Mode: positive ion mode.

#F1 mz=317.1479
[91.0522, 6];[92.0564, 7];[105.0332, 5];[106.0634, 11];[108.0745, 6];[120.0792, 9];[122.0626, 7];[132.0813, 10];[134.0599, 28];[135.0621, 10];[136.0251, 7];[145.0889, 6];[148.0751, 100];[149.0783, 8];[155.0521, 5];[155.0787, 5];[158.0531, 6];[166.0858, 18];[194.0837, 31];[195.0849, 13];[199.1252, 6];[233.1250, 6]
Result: Likely formula C17H20N2O4 ([M+H]+, ion C17H21N2O4+). RT 4.2 min.
Peak assignments: 166.0858 C9H12NO2+; 148.0751 C9H10NO+; 134.0599 C8H8NO+; 132.0813 C9H10N+; 120.0792 C8H10N+; 106.0634 C7H8N+; 105.0332 C7H5O+
Possible structures for C17H20N2O4 [M+H]+ (probability): Cc1c(C=O)[nH]c(Cc2[nH]c(C=O)c(C)c2CCC(=O)O)c1C (in silico): 0.13; Cc1c(C=O)[nH]c(Cc2[nH]c(C=O)c(CCC(=O)O)c2C)c1C (in silico): 0.03; not listed: 0.84

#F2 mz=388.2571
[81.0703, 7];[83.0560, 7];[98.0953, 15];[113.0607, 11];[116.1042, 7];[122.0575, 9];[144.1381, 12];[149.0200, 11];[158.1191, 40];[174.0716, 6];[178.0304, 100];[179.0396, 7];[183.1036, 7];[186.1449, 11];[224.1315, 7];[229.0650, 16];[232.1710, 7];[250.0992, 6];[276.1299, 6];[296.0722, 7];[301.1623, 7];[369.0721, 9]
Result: Small ions: 98.0953 C6H12N+, 81.0703 C6H9+. No formula scored well. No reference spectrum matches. RT 4.2 min.

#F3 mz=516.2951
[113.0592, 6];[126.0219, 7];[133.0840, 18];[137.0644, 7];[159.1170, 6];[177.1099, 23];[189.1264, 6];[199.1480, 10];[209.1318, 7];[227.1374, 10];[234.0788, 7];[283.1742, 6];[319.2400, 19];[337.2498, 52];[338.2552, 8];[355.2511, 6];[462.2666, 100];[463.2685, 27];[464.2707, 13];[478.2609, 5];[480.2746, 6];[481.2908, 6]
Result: Likely Taurocholic acid, CC(CCC(=O)NCCS(=O)(=O)O)C1CCC2C3C(O)CC4CC(O)CCC4(C)C3CC(O)C12C or a close isomer (C26H45NO7S, [M+H]+). RT 4.1 min.
Peak assignments: 480.2746 C26H42NO5S+ (2 H2O lost); 462.2666 C26H40NO4S+ (3 H2O lost); 337.2498 C24H33O+; 319.2400 C24H31+; 283.1742 C12H27O7+; 234.0788 C9H16NO4S+; 209.1318 C16H17+; 199.1480 C15H19+; 189.1264 C13H17O+; 159.1170 C12H15+; 126.0219 C2H8NO3S+; 113.0592 C6H9O2+
Possible structures for C26H45NO7S [M+H]+ (probability): Taurocholic acid, CC(CCC(=O)NCCS(=O)(=O)O)C1CCC2C3C(O)CC4CC(O)CCC4(C)C3CC(O)C12C: 0.20; CC(CCC(=O)NCCS(=O)(=O)O)C1CCC2C3(O)CCC4CC(O)CCC4(C)C3CC(O)C12C: 0.09; taurohyocholic acid, CC(CCC(=O)NCCS(=O)(=O)O)C1CCC2C3C(O)C(O)C4CC(O)CCC4(C)C3CCC12C: 0.05; CC(CCC(=O)NCCS(=O)(=O)O)C1CCC2C3C(O)CC4CC(O)CCC4(C)C3(O)CCC12C: 0.04; not listed: 0.62

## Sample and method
The study covers: Homo sapiens, Bacteria
MS platform: Orbitrap Fusion
Preparation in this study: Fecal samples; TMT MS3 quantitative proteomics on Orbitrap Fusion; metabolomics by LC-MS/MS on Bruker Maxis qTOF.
Data set: UC Severity Multiomics MSV000082094
